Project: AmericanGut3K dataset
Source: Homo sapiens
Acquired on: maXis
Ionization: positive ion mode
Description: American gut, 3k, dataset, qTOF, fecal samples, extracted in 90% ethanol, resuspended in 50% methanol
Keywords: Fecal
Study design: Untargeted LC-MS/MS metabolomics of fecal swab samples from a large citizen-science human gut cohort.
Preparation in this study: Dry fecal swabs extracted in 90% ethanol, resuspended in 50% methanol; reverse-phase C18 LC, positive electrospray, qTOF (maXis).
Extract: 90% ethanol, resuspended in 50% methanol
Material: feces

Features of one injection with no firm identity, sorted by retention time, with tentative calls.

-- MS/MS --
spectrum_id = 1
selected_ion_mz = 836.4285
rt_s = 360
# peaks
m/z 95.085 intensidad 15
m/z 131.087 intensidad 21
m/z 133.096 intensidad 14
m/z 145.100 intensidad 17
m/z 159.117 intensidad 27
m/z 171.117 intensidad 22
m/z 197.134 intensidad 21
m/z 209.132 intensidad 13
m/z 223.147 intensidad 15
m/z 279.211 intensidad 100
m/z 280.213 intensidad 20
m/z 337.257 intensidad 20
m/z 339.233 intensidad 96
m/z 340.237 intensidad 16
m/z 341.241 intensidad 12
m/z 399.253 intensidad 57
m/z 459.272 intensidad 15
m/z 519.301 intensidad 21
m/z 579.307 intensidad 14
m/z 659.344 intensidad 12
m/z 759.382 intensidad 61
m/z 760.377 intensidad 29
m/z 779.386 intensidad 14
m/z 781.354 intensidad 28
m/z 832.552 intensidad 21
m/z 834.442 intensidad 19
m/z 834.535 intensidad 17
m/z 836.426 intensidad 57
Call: Ion formula probably C39H66NO18+. Another ion of the same compound would help confirm this.

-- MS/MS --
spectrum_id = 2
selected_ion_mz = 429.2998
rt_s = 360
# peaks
m/z 85.065 intensidad 2 (C5H9O+)
m/z 97.064 intensidad 4 (C6H9O+)
m/z 109.064 intensidad 2 (C7H9O+)
m/z 119.087 intensidad 2
m/z 121.100 intensidad 3 (C9H13+)
m/z 133.102 intensidad 2
m/z 145.102 intensidad 6 (C11H13+)
m/z 157.100 intensidad 2 (C12H13+)
m/z 158.106 intensidad 2
m/z 159.116 intensidad 4 (C12H15+)
m/z 171.119 intensidad 3
m/z 173.134 intensidad 7
m/z 183.116 intensidad 2 (C14H15+)
m/z 211.146 intensidad 2
m/z 251.179 intensidad 2 (C19H23+)
m/z 253.195 intensidad 11 (C19H25+)
m/z 254.200 intensidad 2
m/z 269.190 intensidad 27 (C19H25O+)
m/z 270.193 intensidad 6
m/z 271.205 intensidad 24 (C19H27O+)
m/z 299.236 intensidad 3 (C21H31O+)
m/z 353.245 intensidad 6
m/z 355.259 intensidad 2
m/z 411.290 intensidad 18
m/z 412.286 intensidad 3
m/z 413.306 intensidad 16
m/z 414.312 intensidad 3
m/z 429.300 intensidad 100 (C27H41O4+ (precursor))
Call: Ion C27H41O4+, likely [M+H]+ of C27H40O4; structure open. Class: Steroids and steroid derivatives.

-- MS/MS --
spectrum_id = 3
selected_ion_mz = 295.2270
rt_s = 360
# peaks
m/z 79.053 intensidad 12
m/z 81.070 intensidad 8 (C6H9+)
m/z 93.071 intensidad 8
m/z 95.086 intensidad 19 (C7H11+)
m/z 99.080 intensidad 34 (C6H11O+)
m/z 107.051 intensidad 9
m/z 109.103 intensidad 8
m/z 121.102 intensidad 15
m/z 127.114 intensidad 8
m/z 134.105 intensidad 8
m/z 135.115 intensidad 9
m/z 136.120 intensidad 5
m/z 139.107 intensidad 5
m/z 151.110 intensidad 16
m/z 153.130 intensidad 8
m/z 161.097 intensidad 6
m/z 161.133 intensidad 11 (C12H17+)
m/z 163.147 intensidad 9 (C12H19+)
m/z 165.123 intensidad 7
m/z 177.133 intensidad 12
m/z 179.143 intensidad 83 (C12H19O+)
m/z 180.148 intensidad 16
m/z 193.153 intensidad 6
m/z 235.168 intensidad 6 (C15H23O2+ loss of C3H8O)
m/z 259.199 intensidad 5
m/z 277.215 intensidad 100 (C18H29O2+ loss of H2O)
m/z 278.225 intensidad 18
m/z 295.225 intensidad 12 (C18H31O3+ (precursor))
Call: Likely the lipid FA 18:3;O (C18H30O3, [M+H]+). This scan alone may not settle the call.

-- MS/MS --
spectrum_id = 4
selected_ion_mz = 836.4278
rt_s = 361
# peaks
m/z 119.085 intensidad 21 (C9H11+)
m/z 133.086 intensidad 19 (C6H13O3+)
m/z 155.085 intensidad 15 (C12H11+)
m/z 159.120 intensidad 14
m/z 165.070 intensidad 11 (C13H9+)
m/z 167.085 intensidad 13 (C13H11+)
m/z 169.102 intensidad 11
m/z 171.117 intensidad 18 (C13H15+)
m/z 177.108 intensidad 13
m/z 197.133 intensidad 12 (C15H17+)
m/z 211.147 intensidad 11 (C16H19+)
m/z 223.141 intensidad 11
m/z 279.210 intensidad 100 (C21H27+)
m/z 280.219 intensidad 20
m/z 339.233 intensidad 40
m/z 340.237 intensidad 18
m/z 399.252 intensidad 30 (C25H35O4+)
m/z 400.255 intensidad 14
m/z 459.281 intensidad 20 (C23H41NO8+•)
m/z 519.299 intensidad 13 (C22H47O13+)
m/z 721.339 intensidad 16 (C37H53O14+)
m/z 759.386 intensidad 62 (C33H61NO18+•)
m/z 760.396 intensidad 29 (C33H62NO18+ loss of C6H4)
m/z 761.394 intensidad 15 (C37H61O16+ loss of C2H5NO2)
m/z 781.373 intensidad 29 (C35H59NO18+•)
m/z 833.050 intensidad 11
m/z 834.453 intensidad 24
m/z 836.429 intensidad 41 (C39H66NO18+ (precursor))
Call: Ion formula probably C39H66NO18+. Another ion of the same compound would help confirm this.

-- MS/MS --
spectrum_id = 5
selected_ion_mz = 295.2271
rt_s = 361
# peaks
m/z 79.054 intensidad 10 (C6H7+)
m/z 81.070 intensidad 16 (C6H9+)
m/z 93.069 intensidad 8 (C7H9+)
m/z 95.084 intensidad 11
m/z 97.102 intensidad 9
m/z 99.080 intensidad 11 (C6H11O+)
m/z 107.049 intensidad 12 (C7H7O+)
m/z 107.086 intensidad 8
m/z 109.104 intensidad 7
m/z 117.095 intensidad 6
m/z 121.101 intensidad 13 (C9H13+)
m/z 133.100 intensidad 6
m/z 135.114 intensidad 18
m/z 149.126 intensidad 6
m/z 151.110 intensidad 18
m/z 161.133 intensidad 11
m/z 179.142 intensidad 100 (C12H19O+)
m/z 180.148 intensidad 22
m/z 195.141 intensidad 5
m/z 209.134 intensidad 6
m/z 235.168 intensidad 14 (C15H23O2+ loss of C3H8O)
m/z 239.174 intensidad 6
m/z 260.213 intensidad 6
m/z 277.216 intensidad 90 (C18H29O2+ loss of H2O)
m/z 278.218 intensidad 33
m/z 279.220 intensidad 5
m/z 293.280 intensidad 7
m/z 295.230 intensidad 10
Call: Ion formula C18H31O3+; adduct and structure open. This scan alone may not settle the call.

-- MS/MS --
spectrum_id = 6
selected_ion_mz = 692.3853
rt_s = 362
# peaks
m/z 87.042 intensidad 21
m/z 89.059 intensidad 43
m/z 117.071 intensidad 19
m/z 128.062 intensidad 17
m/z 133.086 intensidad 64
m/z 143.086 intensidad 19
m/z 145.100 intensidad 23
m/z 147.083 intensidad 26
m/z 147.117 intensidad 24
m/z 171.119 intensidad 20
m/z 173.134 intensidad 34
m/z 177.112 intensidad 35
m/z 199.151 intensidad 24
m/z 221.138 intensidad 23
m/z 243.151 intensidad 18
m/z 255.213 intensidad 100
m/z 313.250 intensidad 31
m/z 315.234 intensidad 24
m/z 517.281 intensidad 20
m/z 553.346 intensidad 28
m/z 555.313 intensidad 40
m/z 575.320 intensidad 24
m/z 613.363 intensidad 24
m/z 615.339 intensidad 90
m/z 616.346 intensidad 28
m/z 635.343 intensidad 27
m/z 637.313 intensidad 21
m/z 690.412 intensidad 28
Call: Ion formula probably C33H58NO14+.

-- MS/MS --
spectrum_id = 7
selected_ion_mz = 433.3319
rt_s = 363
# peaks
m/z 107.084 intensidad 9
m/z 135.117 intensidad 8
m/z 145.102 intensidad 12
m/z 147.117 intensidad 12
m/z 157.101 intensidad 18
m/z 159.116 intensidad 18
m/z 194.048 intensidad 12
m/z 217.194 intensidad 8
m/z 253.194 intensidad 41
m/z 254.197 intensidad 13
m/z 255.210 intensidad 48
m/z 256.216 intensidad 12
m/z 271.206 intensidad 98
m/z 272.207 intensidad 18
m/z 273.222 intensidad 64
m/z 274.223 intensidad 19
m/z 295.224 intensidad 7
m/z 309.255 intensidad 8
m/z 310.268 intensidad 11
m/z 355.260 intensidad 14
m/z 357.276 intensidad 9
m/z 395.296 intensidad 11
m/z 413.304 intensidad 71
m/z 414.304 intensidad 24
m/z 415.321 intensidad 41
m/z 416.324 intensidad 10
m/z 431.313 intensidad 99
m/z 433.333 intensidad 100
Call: Ion formula C27H45O4+; adduct and structure open. This scan alone may not settle the call.

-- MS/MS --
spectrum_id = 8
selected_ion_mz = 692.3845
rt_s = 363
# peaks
m/z 89.059 intensidad 59 (C4H9O2+)
m/z 119.086 intensidad 18 (C9H11+)
m/z 121.101 intensidad 27 (C9H13+)
m/z 133.086 intensidad 77 (C6H13O3+)
m/z 135.116 intensidad 15 (C10H15+)
m/z 143.087 intensidad 25
m/z 145.102 intensidad 28
m/z 147.117 intensidad 22 (C11H15+)
m/z 159.116 intensidad 33 (C12H15+)
m/z 171.115 intensidad 21
m/z 173.135 intensidad 17
m/z 185.133 intensidad 30 (C14H17+)
m/z 187.147 intensidad 17 (C14H19+)
m/z 199.149 intensidad 28
m/z 221.141 intensidad 24 (C13H19NO2+•)
m/z 255.211 intensidad 100 (C19H27+)
m/z 313.255 intensidad 17
m/z 315.234 intensidad 35
m/z 375.254 intensidad 30 (C26H33NO+•)
m/z 435.278 intensidad 18
m/z 495.292 intensidad 20
m/z 555.317 intensidad 43 (C29H47O10+)
m/z 575.319 intensidad 24 (C32H47O9+)
m/z 613.357 intensidad 25 (C32H53O11+ loss of CH5NO3)
m/z 615.337 intensidad 61 (C31H51O12+ loss of C2H7NO2)
m/z 616.342 intensidad 33
m/z 636.353 intensidad 16
m/z 692.392 intensidad 29
Call: Ion formula probably C33H58NO14+. This scan alone may not settle the call.

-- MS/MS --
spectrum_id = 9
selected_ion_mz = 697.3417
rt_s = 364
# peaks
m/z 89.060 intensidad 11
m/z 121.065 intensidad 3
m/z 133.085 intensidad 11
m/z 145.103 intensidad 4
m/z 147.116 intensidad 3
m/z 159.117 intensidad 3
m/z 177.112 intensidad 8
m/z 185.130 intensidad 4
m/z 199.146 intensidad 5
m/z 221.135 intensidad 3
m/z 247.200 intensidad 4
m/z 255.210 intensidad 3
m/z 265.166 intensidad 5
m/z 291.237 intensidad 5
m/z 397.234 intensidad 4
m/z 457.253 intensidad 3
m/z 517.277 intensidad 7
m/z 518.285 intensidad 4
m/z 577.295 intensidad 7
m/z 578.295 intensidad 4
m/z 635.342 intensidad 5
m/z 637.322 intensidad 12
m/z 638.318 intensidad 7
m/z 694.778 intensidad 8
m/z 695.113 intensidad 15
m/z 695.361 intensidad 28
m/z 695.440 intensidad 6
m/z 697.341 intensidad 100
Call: Ion formula probably C33H54NaO14+. This scan alone may not settle the call.

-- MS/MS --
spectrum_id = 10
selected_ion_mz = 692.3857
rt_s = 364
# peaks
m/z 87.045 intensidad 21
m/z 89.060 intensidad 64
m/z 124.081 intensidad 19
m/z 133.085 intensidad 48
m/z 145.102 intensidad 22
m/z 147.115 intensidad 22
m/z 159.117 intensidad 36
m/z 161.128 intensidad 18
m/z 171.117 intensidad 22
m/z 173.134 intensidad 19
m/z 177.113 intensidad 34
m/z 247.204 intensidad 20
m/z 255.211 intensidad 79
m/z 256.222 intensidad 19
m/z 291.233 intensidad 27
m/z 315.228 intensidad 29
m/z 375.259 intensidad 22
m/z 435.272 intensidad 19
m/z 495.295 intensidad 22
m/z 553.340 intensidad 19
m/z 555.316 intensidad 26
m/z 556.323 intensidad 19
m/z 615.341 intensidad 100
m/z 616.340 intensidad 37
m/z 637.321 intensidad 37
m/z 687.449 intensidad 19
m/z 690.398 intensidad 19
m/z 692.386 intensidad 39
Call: Ion formula probably C33H58NO14+. This scan alone may not settle the call.

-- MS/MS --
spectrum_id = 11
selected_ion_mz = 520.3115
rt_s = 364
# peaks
m/z 87.043 intensidad 3
m/z 89.062 intensidad 4
m/z 119.087 intensidad 11
m/z 133.087 intensidad 7
m/z 137.133 intensidad 4
m/z 147.117 intensidad 15 (C11H15+)
m/z 161.131 intensidad 9
m/z 162.139 intensidad 4
m/z 175.153 intensidad 3
m/z 177.112 intensidad 5 (C8H17O4+)
m/z 203.179 intensidad 100 (C15H23+)
m/z 204.182 intensidad 16
m/z 222.197 intensidad 5
m/z 261.218 intensidad 4
m/z 321.243 intensidad 5
m/z 323.227 intensidad 4
m/z 381.270 intensidad 4
m/z 383.245 intensidad 8
m/z 384.250 intensidad 3
m/z 415.266 intensidad 3
m/z 431.161 intensidad 4
m/z 441.285 intensidad 7
m/z 442.307 intensidad 3
m/z 443.266 intensidad 41
m/z 444.266 intensidad 8
m/z 445.270 intensidad 3
m/z 463.265 intensidad 4
m/z 517.295 intensidad 4
Call: Ion formula C25H46NO10+; adduct and structure open. This scan alone may not settle the call.

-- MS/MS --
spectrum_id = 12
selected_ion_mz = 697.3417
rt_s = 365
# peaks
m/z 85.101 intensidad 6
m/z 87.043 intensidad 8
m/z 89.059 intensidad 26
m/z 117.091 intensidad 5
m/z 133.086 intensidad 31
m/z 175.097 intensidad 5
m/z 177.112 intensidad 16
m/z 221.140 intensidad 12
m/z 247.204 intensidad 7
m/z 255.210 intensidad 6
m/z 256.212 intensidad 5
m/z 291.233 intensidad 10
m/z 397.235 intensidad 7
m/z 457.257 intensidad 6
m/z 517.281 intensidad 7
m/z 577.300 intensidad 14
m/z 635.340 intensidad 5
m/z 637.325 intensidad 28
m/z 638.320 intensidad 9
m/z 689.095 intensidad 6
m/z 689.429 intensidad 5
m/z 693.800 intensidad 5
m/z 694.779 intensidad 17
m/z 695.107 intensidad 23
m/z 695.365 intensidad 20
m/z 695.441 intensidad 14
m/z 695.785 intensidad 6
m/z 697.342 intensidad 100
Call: Ion formula probably C33H54NaO14+. This scan alone may not settle the call.

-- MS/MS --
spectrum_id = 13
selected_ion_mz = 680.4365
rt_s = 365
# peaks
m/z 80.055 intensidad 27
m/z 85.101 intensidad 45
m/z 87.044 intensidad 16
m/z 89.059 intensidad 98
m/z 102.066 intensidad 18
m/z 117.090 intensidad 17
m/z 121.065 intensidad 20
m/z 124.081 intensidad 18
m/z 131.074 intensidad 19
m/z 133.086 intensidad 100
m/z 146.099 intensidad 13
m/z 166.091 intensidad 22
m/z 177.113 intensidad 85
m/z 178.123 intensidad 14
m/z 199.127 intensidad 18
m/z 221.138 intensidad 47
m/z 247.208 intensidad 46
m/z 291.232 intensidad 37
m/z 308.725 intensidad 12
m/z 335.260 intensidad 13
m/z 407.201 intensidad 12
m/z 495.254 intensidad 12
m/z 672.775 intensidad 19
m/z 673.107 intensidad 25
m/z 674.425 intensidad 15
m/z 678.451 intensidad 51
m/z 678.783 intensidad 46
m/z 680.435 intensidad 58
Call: Fragments with one fitting formula: 121.065 C8H9O+, 102.066 C3H8N3O+, 89.059 C4H9O2+, 87.044 C4H7O2+, 85.101 C6H13+.

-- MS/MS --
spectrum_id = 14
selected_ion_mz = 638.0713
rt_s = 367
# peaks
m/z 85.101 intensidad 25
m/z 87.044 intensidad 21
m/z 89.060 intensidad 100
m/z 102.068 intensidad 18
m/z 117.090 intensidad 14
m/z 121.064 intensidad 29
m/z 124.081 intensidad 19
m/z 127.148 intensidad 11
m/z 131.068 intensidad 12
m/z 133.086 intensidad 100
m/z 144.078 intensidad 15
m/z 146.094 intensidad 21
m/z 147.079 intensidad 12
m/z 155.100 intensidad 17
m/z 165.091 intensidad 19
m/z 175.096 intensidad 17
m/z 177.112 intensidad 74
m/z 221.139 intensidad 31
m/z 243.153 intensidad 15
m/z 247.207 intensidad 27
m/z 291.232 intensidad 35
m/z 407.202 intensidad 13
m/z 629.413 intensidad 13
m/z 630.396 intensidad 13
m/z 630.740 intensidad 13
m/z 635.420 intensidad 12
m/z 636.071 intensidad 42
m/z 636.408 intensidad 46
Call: Fragments with one fitting formula: 165.091 C10H13O2+, 133.086 C6H13O3+, 127.148 C9H19+, 121.064 C8H9O+, 89.060 C4H9O2+, 87.044 C4H7O2+, 85.101 C6H13+.

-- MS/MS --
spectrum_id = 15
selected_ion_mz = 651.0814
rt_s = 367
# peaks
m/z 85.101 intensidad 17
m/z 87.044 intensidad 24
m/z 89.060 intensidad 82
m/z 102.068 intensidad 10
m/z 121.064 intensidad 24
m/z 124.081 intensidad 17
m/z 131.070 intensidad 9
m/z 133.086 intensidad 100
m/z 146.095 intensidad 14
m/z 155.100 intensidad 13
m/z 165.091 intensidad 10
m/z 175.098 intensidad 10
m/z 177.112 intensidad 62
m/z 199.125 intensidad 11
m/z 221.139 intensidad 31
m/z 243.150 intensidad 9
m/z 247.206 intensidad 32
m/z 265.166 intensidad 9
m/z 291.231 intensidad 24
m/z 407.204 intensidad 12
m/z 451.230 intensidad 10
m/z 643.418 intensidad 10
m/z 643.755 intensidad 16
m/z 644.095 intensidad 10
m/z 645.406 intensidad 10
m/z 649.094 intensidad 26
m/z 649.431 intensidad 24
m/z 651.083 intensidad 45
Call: Fragments with one fitting formula: 133.086 C6H13O3+, 131.070 C6H11O3+, 121.064 C8H9O+, 89.060 C4H9O2+, 87.044 C4H7O2+, 85.101 C6H13+.
